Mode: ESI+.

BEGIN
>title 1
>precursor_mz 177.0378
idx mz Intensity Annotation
1 45.0355 8
2 55.0184 19 C3H3O+
3 57.0329 26 C3H5O+
4 61.0301 8
5 67.0181 8 C4H3O+
6 67.9354 6
7 68.0229 6
8 69.0358 19
9 73.0296 12
10 74.0588 7
11 75.9997 10
12 83.0119 24 C4H3O2+
13 85.0289 39 C4H5O2+
14 86.0291 8
15 87.0060 8
16 95.0116 100 C5H3O2+
17 98.0309 4
18 101.0050 12
19 111.0074 21 C5H3O3+
20 113.0230 35 C5H5O3+
21 122.9776 4
22 129.0199 20
23 130.0140 8
24 141.0157 10
END
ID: Tentatively Ascorbic acid, O=C1OC(C(O)CO)C(O)=C1O or a related isomer (C6H8O6, [M+H]+). Likely class: Dihydrofurans. Retention time: 105 s.
Possible structures for C6H8O6 [M+H]+ (probability): Ascorbic acid, O=C1OC(C(O)CO)C(O)=C1O (49%); 3,4,5-trihydroxy-2-(hydroxymethyl)-2,3-dihydropyran-6-one, O=C1OC(CO)C(O)C(O)=C1O (19%); 2-hydroxy-2,5-bis(hydroxymethyl)oxolane-3,4-dione, O=C1C(=O)C(O)(CO)OC1CO (8%); not listed (24%)

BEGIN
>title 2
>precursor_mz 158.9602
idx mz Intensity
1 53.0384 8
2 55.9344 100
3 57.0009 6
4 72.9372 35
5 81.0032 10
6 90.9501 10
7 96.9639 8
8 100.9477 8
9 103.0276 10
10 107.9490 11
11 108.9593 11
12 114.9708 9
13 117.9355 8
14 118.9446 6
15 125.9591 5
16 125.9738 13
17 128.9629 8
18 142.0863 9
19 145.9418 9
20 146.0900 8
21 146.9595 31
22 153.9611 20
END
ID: Likely inorganic or metal-containing ion. A better scan would help confirm this. Retention time: 1045 s.

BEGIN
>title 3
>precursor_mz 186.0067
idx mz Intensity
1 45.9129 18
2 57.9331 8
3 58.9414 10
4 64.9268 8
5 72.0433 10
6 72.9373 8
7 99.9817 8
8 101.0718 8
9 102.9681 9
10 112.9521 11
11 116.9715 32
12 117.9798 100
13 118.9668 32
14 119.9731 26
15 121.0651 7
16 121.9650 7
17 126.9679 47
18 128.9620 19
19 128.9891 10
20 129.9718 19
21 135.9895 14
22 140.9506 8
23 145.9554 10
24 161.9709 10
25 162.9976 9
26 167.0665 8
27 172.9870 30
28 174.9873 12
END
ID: No annotation. Retention time: 1607 s.

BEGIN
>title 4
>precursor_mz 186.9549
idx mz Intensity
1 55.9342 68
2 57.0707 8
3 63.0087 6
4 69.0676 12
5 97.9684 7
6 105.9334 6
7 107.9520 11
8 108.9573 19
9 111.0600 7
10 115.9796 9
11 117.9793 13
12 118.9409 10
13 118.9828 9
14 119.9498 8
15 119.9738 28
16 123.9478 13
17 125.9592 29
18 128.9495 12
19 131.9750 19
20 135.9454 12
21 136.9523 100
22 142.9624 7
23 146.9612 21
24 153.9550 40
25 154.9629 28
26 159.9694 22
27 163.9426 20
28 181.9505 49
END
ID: Likely inorganic or metal-containing ion. Retention time: 621 s.

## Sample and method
Sample origin: Nepenthes x ventrata
Mass spectrometer: Bruker Daltonics maXis series
Study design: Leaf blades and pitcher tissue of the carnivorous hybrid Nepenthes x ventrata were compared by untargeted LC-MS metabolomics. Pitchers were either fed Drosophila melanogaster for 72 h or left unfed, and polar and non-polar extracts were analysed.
Sample metadata: time: 72 h; material: pitcher tissue; extract: polar (methanol buffer); method: diluted 1:10 injection, positive mode; treatment: fed Drosophila melanogaster
Dataset: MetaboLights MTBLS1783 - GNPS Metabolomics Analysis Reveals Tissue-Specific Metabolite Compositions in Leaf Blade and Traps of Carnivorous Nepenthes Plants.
